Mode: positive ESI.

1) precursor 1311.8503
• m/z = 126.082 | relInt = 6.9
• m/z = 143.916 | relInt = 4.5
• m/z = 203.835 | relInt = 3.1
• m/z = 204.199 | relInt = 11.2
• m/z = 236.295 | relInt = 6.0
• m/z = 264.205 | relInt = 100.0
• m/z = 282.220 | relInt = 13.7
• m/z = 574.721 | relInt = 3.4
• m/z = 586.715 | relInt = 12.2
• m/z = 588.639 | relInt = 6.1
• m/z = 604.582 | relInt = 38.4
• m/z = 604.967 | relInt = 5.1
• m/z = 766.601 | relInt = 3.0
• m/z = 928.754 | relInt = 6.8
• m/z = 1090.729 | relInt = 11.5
Ion formula C66H123N2O23+; adduct and structure open. A better scan would help confirm this. Elutes at 29.2 min.

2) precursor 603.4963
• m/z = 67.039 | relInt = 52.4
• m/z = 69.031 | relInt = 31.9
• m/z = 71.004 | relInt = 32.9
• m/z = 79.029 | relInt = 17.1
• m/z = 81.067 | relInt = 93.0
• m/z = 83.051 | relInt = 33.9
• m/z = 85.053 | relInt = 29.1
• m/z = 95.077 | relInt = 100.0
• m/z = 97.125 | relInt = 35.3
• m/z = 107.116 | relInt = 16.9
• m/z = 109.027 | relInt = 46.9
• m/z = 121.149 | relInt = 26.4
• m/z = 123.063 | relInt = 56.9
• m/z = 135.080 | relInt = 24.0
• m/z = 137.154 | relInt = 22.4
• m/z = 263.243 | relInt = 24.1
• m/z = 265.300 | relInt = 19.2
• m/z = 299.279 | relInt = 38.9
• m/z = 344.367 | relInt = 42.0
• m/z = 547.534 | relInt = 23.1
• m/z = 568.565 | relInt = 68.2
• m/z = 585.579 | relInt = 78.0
Ion formula probably C36H68NaO5+. Another ion of the same compound would help confirm this. Elutes at 29.2 min.

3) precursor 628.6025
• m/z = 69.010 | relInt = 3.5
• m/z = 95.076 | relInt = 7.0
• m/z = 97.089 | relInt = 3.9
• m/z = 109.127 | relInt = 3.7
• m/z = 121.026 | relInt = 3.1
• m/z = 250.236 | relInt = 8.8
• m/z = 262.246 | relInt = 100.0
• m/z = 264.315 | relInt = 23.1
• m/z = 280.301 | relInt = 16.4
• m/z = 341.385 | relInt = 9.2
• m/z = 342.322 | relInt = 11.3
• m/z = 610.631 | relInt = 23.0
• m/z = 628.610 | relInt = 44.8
Ion formula probably C42H78NO2+. Much of the strong signal is not assigned to this ion. Elutes at 29.2 min.

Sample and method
Sample origin: Homo sapiens
MS platform: Orbitrap Eclipse
Preparation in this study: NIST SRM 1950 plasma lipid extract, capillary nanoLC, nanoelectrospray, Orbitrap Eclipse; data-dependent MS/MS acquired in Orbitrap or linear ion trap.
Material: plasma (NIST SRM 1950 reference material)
Method: MS/MS in quadrupole linear ion trap
Project: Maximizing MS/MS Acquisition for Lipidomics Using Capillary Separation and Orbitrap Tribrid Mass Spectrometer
Keywords: lipidomics, nanoLC, tribrid instrument
